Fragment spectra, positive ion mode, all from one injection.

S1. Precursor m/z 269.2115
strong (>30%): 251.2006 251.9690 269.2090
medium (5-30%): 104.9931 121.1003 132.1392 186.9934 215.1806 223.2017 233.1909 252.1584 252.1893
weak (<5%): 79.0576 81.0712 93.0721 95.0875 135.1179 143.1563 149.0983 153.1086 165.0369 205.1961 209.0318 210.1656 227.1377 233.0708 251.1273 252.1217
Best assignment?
Losses from the precursor: H2O to 251.2006. Small ions: 121.1003 C9H13+. Formula: undetermined. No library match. Eluted at 15.8 min.

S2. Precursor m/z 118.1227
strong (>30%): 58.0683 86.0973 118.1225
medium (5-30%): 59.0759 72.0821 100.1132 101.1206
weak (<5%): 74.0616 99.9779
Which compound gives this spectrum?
Tentative composition C6H16NO+. This ion alone may not settle the call. Eluted at 18.3 min.

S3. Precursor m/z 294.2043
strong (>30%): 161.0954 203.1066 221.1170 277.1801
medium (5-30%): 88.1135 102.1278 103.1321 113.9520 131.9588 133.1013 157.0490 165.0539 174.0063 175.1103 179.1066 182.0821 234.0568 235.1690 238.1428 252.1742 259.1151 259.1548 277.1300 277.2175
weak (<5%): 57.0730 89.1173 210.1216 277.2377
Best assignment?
Ranked ion formulas (unconfirmed): C17H28NO3+ 0.71. Under C17H28NO3+: assigned ions: 277.1801 C17H25O3+, 238.1428 C13H20NO3+, 235.1690 C15H23O2+, 221.1170 C13H17O3+, 179.1066 C11H15O2+, 175.1103 C12H15O+, 165.0539 C9H9O3+, 161.0954 C11H13O+, 133.1013 C10H13+, 102.1278 C6H16N+. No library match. Eluted at 16.3 min.

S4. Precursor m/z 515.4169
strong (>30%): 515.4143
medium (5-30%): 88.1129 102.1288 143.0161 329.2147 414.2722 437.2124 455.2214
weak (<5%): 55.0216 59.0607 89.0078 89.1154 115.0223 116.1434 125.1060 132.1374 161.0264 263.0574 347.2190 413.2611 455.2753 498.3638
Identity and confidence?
Small ions: 125.1060 C7H13N2+, 116.1434 C7H18N+. Formula: undetermined. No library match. Eluted at 14.3 min.

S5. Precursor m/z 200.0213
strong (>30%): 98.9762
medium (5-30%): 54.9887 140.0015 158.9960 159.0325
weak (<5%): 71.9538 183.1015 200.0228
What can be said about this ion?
Reads as calcium adduct ion (CaC6H10NO4+). Eluted at 13.9 min.

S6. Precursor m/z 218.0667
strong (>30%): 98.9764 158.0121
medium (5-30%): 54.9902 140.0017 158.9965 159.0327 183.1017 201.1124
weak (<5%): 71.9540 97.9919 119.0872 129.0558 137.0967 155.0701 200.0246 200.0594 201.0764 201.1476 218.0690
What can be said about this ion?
Reads as calcium adduct ion (CaC5H17NO4Na+). Eluted at 16.9 min.

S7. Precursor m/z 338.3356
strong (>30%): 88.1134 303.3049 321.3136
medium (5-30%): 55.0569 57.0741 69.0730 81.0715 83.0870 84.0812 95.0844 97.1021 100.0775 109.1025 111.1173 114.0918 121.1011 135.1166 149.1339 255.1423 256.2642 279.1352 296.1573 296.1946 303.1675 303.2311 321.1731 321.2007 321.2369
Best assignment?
Small ions: 135.1166 C10H15+, 121.1011 C9H13+, 114.0918 C6H12NO+, 111.1173 C8H15+, 95.0844 C7H11+, 84.0812 C5H10N+. Formula: undetermined. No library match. Eluted at 14.1 min.

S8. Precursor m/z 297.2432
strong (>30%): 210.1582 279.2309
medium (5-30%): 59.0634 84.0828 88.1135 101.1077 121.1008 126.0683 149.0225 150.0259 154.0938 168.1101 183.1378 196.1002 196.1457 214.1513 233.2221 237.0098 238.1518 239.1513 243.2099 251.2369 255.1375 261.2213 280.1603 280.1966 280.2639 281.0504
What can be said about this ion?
Losses from the precursor: 2 H2O to 261.2213. Small ions: 121.1008 C9H13+. Formula: undetermined. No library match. Eluted at 16.1 min.

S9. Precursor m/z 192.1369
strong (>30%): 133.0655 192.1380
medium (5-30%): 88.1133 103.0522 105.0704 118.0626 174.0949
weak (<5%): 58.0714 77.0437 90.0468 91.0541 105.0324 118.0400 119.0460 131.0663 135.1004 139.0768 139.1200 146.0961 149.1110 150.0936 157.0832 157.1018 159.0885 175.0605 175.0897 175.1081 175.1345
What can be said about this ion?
Tentative composition C12H18NO+. This spectrum alone may not be enough to confirm it. Eluted at 18.1 min.

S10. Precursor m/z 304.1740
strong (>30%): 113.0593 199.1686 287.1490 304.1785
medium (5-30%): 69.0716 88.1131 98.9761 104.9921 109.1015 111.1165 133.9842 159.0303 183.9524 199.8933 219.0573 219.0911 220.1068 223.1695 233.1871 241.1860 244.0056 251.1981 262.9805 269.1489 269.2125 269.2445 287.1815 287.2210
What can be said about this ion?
Small ions: 111.1165 C8H15+, 109.1015 C8H13+. Ranked ion formulas (unconfirmed): C14H26NO6+ 0.43. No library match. Eluted at 13.8 min.

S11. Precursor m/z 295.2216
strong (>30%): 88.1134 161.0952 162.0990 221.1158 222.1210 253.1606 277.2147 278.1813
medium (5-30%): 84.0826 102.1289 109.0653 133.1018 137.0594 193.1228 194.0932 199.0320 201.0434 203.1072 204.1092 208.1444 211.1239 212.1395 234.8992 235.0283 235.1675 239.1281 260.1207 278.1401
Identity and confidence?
Formula: undetermined. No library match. Eluted at 14.0 min.

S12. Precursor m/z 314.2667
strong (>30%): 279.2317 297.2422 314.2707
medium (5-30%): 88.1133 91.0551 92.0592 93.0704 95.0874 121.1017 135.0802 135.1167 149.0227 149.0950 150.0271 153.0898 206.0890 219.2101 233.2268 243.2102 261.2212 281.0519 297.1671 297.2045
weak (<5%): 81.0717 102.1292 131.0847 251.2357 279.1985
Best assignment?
Ranked ion formulas (unconfirmed): C18H36NO3+ 0.66. Under C18H36NO3+: main product ions: 297.2422 C18H33O3+, 279.2317 C18H31O2+, 261.2212 C18H29O+, 251.2357 C17H31O+, 243.2102 C18H27+, 233.2268 C17H29+, 219.2101 C16H27+, 153.0898 C9H13O2+, 149.0950 C10H13O+, 135.1167 C10H15+, 135.0802 C9H11O+, 131.0847 C10H11+, 121.1017 C9H13+, 93.0704 C7H9+. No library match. Eluted at 13.0 min.

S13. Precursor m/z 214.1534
strong (>30%): 113.0343 [C4H5N2O2+ (C6H15N lost)] 197.1278 [C10H17N2O2+ (NH3 lost)] 214.1546 [C10H20N3O2+ precursor]
medium (5-30%): 85.0414 127.0858 [C6H11N2O+ (C4H9NO lost)] 155.0805 [C7H11N2O2+ (C3H9N lost)] 197.0810
weak (<5%): 84.0812 91.0627 95.0851 101.1097 109.1006 127.0369 127.0490 130.0473 131.0844 133.1009 140.9990 151.0779 154.0938 154.1198 161.0983 170.0948 172.1152 172.1426 179.0775 179.1424 196.1270
What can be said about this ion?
Tentative composition C10H20N3O2+. Eluted at 18.0 min.

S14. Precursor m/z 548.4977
strong (>30%): 149.0589 [C9H9O2+] 419.3506 [C27H47O3+ (C8H19N lost)] 475.4125 [C31H55O3+ (C4H11N lost)] 548.5005 [C35H66NO3+ precursor]
medium (5-30%): 107.0492 [C7H7O+] 167.0690 [C9H11O3+] 531.4092 531.4693
weak (<5%): 88.1134 163.1106 [C11H15O+] 205.1208 [C13H17O2+] 219.1720
Best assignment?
Likely Irganox 1076, CCCCCCCCCCCCCCCCCCOC(=O)CCc1cc(C(C)(C)C)c(O)c(C(C)(C)C)c1 or a close isomer (C35H62O3, [M+NH4]+). Eluted at 13.8 min.
Candidates for C35H62O3 [M+NH4]+, with the chance of each: Irganox 1076, CCCCCCCCCCCCCCCCCCOC(=O)CCc1cc(C(C)(C)C)c(O)c(C(C)(C)C)c1: 39%; octadecyl 3-(2,3-ditert-butyl-4-hydroxyphenyl)propanoate, CCCCCCCCCCCCCCCCCCOC(=O)CCc1ccc(O)c(C(C)(C)C)c1C(C)(C)C: 3%; none of these: 58%

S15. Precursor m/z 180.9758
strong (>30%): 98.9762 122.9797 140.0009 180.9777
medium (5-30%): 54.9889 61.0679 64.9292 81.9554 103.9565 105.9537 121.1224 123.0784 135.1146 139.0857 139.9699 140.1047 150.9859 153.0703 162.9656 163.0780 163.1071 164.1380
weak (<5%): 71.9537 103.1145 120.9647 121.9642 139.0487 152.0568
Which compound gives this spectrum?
Likely inorganic or metal-containing ion. Eluted at 13.7 min.

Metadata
Organism: Homo sapiens
Study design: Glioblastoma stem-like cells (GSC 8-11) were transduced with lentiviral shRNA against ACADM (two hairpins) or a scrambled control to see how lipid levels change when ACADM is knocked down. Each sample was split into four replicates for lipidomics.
Material: cultured cells
Strain: GSC 8-11
Genotype: scrambled shRNA control
Project: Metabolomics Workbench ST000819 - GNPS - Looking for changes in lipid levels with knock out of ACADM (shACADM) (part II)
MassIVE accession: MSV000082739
